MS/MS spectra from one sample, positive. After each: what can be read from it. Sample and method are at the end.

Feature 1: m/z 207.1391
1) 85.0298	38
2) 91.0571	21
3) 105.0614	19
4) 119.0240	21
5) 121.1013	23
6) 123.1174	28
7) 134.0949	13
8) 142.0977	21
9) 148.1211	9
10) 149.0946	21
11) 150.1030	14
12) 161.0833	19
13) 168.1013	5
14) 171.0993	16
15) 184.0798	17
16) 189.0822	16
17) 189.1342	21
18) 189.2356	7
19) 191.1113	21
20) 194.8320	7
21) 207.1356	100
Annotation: Ion formula probably C13H19O2+. This scan alone may not settle the call. tR 2.4 min.

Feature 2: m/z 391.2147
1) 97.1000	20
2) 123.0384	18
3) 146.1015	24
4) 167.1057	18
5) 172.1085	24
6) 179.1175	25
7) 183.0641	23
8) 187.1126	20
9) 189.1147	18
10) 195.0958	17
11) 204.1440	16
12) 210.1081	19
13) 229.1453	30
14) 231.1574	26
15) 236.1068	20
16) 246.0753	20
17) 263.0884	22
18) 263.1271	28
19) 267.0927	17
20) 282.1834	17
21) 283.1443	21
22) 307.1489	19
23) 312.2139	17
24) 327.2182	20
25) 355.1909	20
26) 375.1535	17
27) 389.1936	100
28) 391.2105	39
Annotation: Precursor loses 2 H2O to 355.1909. Small ions: 97.1000 C7H13+. No confident formula. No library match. tR 4.3 min.

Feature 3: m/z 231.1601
1) 85.0664	22 C5H9O+
2) 97.0589	15
3) 105.0510	16
4) 121.1028	33 C9H13+
5) 139.0822	16
6) 139.1127	43 C9H15O+
7) 149.0871	10
8) 185.1023	11
9) 185.1240	21
10) 185.1511	10
11) 195.1349	14
12) 197.1654	11
13) 203.1268	15 C10H19O4+
14) 213.1472	15 C12H21O3+
15) 214.1544	13
16) 215.1260	5 C11H19O4+
17) 231.1594	100 C12H23O4+ precursor
Annotation: [M+H]+ of C12H22O4; best candidate, uncertain: 10-ethoxy-10-oxodecanoic acid, CCOC(=O)CCCCCCCCC(=O)O. Class: Fatty Acyls. This scan alone may not settle the call. Confidence 0.57. tR 4.7 min.
Chance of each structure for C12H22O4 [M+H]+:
- 10-ethoxy-10-oxodecanoic acid, CCOC(=O)CCCCCCCCC(=O)O: 57%
- Dodecanedioic acid, O=C(O)CCCCCCCCCCC(=O)O: 3%
- something else: 40%

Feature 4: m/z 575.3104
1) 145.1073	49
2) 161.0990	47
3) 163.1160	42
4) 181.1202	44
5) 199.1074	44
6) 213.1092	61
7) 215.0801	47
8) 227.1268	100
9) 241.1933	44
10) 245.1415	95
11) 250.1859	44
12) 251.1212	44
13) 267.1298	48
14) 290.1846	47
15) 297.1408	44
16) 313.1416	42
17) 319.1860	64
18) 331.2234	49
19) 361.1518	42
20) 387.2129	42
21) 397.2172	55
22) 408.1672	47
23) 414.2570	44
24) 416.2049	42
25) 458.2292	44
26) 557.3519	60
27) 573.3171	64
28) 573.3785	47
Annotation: Ion formula probably C28H47O12+. This scan alone may not settle the call. Some main peaks are unassigned, so the spectrum may be mixed. tR 4.9 min.

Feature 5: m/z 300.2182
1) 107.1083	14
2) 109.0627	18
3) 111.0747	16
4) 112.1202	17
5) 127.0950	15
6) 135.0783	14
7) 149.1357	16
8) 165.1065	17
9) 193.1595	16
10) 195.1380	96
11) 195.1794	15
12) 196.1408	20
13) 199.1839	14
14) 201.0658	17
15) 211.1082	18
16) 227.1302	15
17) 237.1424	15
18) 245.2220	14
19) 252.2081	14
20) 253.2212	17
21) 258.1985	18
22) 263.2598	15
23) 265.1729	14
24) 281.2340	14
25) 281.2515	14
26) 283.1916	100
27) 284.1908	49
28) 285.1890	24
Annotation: Ion formula probably C16H30NO4+. This scan alone may not settle the call. Some main peaks are unassigned, so the spectrum may be mixed. tR 5.6 min.

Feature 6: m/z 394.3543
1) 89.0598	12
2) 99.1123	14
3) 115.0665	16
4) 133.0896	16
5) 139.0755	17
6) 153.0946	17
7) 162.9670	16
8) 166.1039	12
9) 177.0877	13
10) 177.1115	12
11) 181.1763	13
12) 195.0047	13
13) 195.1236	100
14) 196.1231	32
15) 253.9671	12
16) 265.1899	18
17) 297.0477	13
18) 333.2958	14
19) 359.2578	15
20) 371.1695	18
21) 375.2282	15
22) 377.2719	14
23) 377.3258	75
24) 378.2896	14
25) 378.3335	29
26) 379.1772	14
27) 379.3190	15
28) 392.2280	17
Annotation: Ion formula probably C21H48NO5+. This scan alone may not settle the call. tR 6.9 min.

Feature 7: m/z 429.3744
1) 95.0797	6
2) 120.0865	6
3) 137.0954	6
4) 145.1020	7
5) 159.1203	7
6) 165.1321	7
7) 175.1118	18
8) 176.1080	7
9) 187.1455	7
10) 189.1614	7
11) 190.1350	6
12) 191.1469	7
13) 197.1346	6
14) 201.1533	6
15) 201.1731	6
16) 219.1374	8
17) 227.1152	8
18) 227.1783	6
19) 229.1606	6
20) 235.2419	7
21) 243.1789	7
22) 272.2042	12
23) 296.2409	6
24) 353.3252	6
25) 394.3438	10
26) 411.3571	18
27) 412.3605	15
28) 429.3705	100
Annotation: Ion formula probably C29H49O2+. This scan alone may not settle the call. tR 8.6 min.

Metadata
Acquired on: maXis
Study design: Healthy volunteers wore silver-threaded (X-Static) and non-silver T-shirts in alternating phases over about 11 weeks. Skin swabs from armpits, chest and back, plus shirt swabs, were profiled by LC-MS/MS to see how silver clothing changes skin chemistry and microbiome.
Run type: blank
Method: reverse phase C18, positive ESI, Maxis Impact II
Study: Lululemon clothes study
